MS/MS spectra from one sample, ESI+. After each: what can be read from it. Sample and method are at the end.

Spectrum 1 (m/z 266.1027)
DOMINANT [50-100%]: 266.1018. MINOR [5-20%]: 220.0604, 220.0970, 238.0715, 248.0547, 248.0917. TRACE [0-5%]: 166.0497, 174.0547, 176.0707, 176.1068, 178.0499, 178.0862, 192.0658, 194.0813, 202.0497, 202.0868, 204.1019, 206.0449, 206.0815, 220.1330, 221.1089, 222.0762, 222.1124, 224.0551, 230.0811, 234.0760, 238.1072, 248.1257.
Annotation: Composition C13H16NO5+; not identified further. RT 92 s.
Peaks:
266.1018: precursor
238.0715: C11H12NO5+ loss of C2H4
222.0762: C11H12NO4+ loss of C2H4O
220.0970: C12H14NO3+ loss of CH2O2
220.0604: C11H10NO4+ loss of C2H6O
206.0815: C11H12NO3+ loss of C2H4O2
206.0449: C10H8NO4+ loss of C3H8O
204.1019: C12H14NO2+ loss of CH2O3
202.0868: C12H12NO2+ loss of CH2O2 + H2O
194.0813: C10H12NO3+ loss of C3H4O2
192.0658: C10H10NO3+ loss of C3H6O2
178.0862: C10H12NO2+ loss of C3H4O3
178.0499: C9H8NO3+ loss of C4H8O2
176.1068: C11H14NO+ loss of C2H2O4
176.0707: C10H10NO2+ loss of C3H6O3
166.0497: C8H8NO3+

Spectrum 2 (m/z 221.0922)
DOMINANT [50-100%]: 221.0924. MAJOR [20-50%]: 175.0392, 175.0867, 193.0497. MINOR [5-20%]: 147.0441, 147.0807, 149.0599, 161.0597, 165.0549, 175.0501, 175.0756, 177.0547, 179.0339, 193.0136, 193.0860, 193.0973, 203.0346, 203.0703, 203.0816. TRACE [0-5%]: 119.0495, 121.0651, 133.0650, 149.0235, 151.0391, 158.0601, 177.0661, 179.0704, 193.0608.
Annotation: C11H13N2O3+; most likely C11H12N2O3 as [M+H]+. No structure assigned. RT 109 s.
Peaks:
221.0924: precursor
203.0816: C11H11N2O2+ loss of H2O
193.0973: C10H13N2O2+ loss of CO
193.0608: C9H9N2O3+ loss of C2H4
179.0704: C10H11O3+ loss of CH2N2
177.0661: C9H9N2O2+ loss of C2H4O
177.0547: C10H9O3+ loss of CH4N2
175.0867: C10H11N2O+ loss of CH2O2
175.0501: C9H7N2O2+ loss of C2H6O
175.0392: C10H7O3+ loss of CH6N2
165.0549: C9H9O3+ loss of C2H4N2
161.0597: C10H9O2+ loss of CH4N2O
158.0601: C10H8NO+ loss of CH5NO2
151.0391: C8H7O3+ loss of C3H6N2
149.0599: C9H9O2+ loss of C2H4N2O
149.0235: C8H5O3+ loss of C3H8N2
147.0807: C10H11O+ loss of CH2N2O2
147.0441: C9H7O2+ loss of C2H6N2O
133.0650: C9H9O+ loss of C2H4N2O2
121.0651: C8H9O+
119.0495: C8H7O+

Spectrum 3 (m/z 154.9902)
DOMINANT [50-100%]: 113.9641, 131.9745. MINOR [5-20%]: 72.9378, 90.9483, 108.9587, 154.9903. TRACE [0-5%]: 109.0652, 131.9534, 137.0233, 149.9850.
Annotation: Reads as inorganic or metal-containing ion. RT 97 s.

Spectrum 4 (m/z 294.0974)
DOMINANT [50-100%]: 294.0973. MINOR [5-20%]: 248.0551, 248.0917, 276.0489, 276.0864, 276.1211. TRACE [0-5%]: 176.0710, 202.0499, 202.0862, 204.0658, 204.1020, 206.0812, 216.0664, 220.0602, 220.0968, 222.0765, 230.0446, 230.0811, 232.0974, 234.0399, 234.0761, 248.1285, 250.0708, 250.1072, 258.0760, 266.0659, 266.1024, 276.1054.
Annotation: C14H16NO6+; most likely C14H15NO6 as [M+H]+. No structure assigned. RT 113 s.

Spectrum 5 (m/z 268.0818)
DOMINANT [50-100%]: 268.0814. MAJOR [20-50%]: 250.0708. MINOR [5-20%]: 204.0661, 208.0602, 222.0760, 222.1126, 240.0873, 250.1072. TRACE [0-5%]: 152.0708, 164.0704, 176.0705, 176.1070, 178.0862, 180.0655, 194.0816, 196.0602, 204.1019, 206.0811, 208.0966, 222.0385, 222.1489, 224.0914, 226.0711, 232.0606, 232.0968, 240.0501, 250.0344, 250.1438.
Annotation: C12H14NO6+; most likely C12H13NO6 as [M+H]+. No structure assigned. RT 99 s.

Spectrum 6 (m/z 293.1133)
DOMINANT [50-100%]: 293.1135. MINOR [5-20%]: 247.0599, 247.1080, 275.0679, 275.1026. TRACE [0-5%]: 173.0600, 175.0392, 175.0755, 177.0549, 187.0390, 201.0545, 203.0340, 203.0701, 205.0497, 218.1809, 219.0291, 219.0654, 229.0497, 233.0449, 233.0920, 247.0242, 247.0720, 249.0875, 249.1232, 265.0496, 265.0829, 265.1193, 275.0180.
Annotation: C14H17N2O5+; most likely C14H16N2O5 as [M+H]+. No structure assigned. RT 102 s.

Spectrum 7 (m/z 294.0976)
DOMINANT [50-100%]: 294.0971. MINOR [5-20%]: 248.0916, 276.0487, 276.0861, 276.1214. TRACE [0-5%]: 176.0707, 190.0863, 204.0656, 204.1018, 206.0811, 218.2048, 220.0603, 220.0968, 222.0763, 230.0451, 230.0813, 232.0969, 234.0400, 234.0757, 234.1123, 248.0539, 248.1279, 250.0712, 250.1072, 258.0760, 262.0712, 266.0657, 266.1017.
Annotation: C14H16NO6+; most likely C14H15NO6 as [M+H]+. No structure assigned. RT 93 s.

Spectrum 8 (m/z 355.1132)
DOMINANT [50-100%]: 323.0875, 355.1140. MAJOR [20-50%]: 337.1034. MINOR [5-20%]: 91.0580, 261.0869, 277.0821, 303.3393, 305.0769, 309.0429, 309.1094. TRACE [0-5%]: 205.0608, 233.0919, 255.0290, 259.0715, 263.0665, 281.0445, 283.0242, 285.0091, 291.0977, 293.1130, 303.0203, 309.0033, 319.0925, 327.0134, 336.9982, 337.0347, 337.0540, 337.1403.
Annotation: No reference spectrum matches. No confident formula. Precursor loses H2O to 337.1034, CH4O to 323.0875. RT 95 s.

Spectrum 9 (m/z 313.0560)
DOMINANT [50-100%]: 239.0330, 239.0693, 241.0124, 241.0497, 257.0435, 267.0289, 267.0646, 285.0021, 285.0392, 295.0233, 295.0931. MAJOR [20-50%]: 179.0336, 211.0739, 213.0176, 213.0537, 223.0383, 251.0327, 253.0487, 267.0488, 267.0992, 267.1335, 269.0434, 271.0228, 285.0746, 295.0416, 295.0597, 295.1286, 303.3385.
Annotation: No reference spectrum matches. Tentative formulas, best first: C14H9N4O5+ (69% of fragment height). RT 103 s.

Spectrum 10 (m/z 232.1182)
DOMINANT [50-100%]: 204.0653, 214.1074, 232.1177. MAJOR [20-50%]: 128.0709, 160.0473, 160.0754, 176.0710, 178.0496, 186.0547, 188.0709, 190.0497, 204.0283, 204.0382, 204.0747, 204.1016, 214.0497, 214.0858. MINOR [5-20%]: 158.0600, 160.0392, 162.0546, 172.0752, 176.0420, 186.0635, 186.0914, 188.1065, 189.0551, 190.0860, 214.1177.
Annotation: Ion formula probably C10H18NO5+. RT 104 s.

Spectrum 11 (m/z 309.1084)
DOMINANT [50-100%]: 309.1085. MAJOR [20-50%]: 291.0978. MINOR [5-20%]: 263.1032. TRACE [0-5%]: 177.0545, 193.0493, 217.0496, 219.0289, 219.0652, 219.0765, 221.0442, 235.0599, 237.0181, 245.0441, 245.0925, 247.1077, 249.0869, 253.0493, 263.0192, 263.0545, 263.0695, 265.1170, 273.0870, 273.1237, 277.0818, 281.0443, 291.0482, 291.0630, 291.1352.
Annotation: Ion formula probably C14H17N2O6+. RT 99 s.
Peaks:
309.1085: precursor
291.0978: C14H15N2O5+ loss of H2O
263.1032: C13H15N2O4+ loss of CH2O2
245.0925: C13H13N2O3+ loss of CH2O2 + H2O
219.0765: C11H11N2O3+ loss of C3H6O3
219.0652: C12H11O4+ loss of C2H6N2O2
219.0289: C11H7O5+ loss of C3H10N2O
217.0496: C12H9O4+ loss of C2H8N2O2
177.0545: C10H9O3+

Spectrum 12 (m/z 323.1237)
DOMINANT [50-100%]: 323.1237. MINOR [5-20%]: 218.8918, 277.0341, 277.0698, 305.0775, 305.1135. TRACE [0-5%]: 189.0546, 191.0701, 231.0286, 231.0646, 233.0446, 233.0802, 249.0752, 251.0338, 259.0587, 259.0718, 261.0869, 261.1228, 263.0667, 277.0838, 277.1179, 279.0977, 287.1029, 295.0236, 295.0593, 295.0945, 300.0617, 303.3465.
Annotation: Ion formula probably C15H19N2O6+. RT 109 s.

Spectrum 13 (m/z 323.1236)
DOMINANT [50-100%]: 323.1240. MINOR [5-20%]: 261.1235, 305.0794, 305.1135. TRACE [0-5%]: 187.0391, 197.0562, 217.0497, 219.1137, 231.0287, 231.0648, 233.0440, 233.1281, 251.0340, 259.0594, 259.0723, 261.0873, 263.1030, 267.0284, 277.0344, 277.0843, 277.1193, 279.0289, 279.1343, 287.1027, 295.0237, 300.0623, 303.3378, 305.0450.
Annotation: C15H19N2O6+; most likely C15H18N2O6 as [M+H]+. No structure assigned. RT 115 s.
Peaks:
323.1240: precursor
305.1135: C15H17N2O5+ loss of H2O
279.1343: C14H19N2O4+ loss of CO2
277.1193: C14H17N2O4+ loss of CH2O2
263.1030: C13H15N2O4+ loss of C2H4O2
261.1235: C14H17N2O3+ loss of CH2O3
261.0873: C13H13N2O4+ loss of C2H6O2
259.0723: C13H11N2O4+ loss of C2H8O2
219.1137: C12H15N2O2+
217.0497: C12H9O4+
197.0562: C8H9N2O4+
187.0391: C11H7O3+

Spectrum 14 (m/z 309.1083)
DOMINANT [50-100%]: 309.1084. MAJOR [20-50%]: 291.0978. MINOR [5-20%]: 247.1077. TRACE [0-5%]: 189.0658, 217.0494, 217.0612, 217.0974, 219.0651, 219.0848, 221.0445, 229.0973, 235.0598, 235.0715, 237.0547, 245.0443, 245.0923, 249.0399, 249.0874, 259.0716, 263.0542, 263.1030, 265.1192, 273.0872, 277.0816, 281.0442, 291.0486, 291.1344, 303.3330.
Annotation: C14H17N2O6+; most likely C14H16N2O6 as [M+H]+. No structure assigned. RT 111 s.
Peaks:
309.1084: precursor
291.0978: C14H15N2O5+ loss of H2O
273.0872: C14H13N2O4+ loss of 2 H2O
265.1192: C13H17N2O4+ loss of CO2
263.1030: C13H15N2O4+ loss of CH2O2
259.0716: C13H11N2O4+ loss of CH6O2
249.0874: C12H13N2O4+ loss of C2H4O2
249.0399: C12H9O6+ loss of C2H8N2
245.0923: C13H13N2O3+ loss of CH2O2 + H2O
235.0715: C11H11N2O4+ loss of C3H6O2
229.0973: C13H13N2O2+ loss of CH4O4
221.0445: C11H9O5+ loss of C3H8N2O
217.0974: C12H13N2O2+ loss of C2H4O4
217.0612: C11H9N2O3+ loss of C3H8O3
189.0658: C10H9N2O2+
Ranked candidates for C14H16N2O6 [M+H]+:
18% Indicaxanthin, O=C([O-])C1=CC(=CC=[N+]2CCCC2C(=O)O)CC(C(=O)O)N1
6% COc1c2n(cc(C(=O)O)c1=O)CC1OCCC(C)N1C2=O
76% something else

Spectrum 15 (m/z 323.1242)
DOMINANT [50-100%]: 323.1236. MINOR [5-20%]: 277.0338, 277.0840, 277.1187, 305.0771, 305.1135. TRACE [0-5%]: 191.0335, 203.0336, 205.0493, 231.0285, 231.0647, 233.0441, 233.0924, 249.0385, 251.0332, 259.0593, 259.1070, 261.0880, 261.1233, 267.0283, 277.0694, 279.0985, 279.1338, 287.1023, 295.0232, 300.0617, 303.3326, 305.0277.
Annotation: Ion formula probably C15H19N2O6+. RT 92 s.

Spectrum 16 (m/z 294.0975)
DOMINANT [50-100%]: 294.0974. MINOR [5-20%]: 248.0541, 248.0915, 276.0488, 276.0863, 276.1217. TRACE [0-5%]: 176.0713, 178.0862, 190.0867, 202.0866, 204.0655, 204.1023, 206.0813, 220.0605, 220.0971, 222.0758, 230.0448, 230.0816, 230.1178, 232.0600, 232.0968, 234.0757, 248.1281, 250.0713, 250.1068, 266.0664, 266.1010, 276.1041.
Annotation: C14H16NO6+; most likely C14H15NO6 as [M+H]+. No structure assigned. RT 100 s.

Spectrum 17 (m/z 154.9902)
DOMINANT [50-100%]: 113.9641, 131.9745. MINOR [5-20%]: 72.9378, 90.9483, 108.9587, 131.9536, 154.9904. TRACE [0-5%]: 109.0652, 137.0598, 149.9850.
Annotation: Reads as inorganic or metal-containing ion. RT 104 s.

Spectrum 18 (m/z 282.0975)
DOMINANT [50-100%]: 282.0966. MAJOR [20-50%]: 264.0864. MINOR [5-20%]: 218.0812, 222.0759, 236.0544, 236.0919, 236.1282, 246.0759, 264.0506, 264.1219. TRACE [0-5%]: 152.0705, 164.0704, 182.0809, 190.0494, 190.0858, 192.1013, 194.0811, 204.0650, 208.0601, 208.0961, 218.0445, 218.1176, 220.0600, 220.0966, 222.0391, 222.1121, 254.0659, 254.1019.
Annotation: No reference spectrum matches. No confident formula. Precursor loses CH2O2 to 236.0919, CH2O2 + H2O to 218.0812. RT 101 s.

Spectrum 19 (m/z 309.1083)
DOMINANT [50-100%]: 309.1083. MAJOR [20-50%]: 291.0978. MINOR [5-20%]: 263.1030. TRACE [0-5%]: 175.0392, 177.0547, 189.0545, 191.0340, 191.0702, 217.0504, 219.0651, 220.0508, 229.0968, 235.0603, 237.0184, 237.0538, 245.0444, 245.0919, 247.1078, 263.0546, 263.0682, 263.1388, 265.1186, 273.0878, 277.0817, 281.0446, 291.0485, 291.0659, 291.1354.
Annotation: C14H17N2O6+; most likely C14H16N2O6 as [M+H]+. No structure assigned. RT 105 s.
Peaks:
309.1083: precursor
291.0978: C14H15N2O5+ loss of H2O
273.0878: C14H13N2O4+ loss of 2 H2O
265.1186: C13H17N2O4+ loss of CO2
263.1030: C13H15N2O4+ loss of CH2O2
263.0682: C12H11N2O5+ loss of C2H6O
247.1078: C13H15N2O3+ loss of CH2O3
235.0603: C12H11O5+ loss of C2H6N2O
217.0504: C12H9O4+ loss of C2H8N2O2
191.0702: C11H11O3+
191.0340: C10H7O4+
189.0545: C11H9O3+
177.0547: C10H9O3+
175.0392: C10H7O3+
Ranked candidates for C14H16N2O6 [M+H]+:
20% Indicaxanthin, O=C([O-])C1=CC(=CC=[N+]2CCCC2C(=O)O)CC(C(=O)O)N1
80% something else

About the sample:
Acquired on: Orbitrap QExactive HF
Preparation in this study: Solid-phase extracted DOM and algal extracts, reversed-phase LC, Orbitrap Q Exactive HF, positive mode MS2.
Material: Suwannee River NOM reference standard
Run type: standard
Dataset: DOM Interlab-LCMS 2021 - lab15
